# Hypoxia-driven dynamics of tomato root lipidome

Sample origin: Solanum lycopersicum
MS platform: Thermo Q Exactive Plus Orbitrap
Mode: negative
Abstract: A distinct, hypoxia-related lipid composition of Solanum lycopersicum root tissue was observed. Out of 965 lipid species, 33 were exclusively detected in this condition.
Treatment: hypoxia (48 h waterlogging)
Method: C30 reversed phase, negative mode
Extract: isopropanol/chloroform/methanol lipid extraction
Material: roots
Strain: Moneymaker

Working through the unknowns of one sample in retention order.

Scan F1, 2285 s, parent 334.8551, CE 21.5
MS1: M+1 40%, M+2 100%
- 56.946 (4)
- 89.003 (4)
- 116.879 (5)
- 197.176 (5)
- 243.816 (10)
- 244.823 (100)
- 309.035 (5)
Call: Reads as inorganic or metal-containing ion.

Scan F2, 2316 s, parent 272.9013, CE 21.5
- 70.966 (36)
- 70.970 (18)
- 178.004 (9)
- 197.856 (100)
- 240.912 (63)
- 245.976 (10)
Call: Reads as inorganic or metal-containing ion.

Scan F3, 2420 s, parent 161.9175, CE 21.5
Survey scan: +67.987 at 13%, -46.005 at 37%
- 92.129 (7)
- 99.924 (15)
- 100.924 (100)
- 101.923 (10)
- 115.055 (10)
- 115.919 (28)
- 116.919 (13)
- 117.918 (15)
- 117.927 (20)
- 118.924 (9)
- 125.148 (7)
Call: Reads as inorganic or metal-containing ion.

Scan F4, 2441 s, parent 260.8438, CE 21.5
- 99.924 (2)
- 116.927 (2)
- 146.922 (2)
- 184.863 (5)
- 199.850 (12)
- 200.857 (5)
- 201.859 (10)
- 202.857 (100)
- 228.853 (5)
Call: Reads as inorganic or metal-containing ion. The spectrum may be mixed.
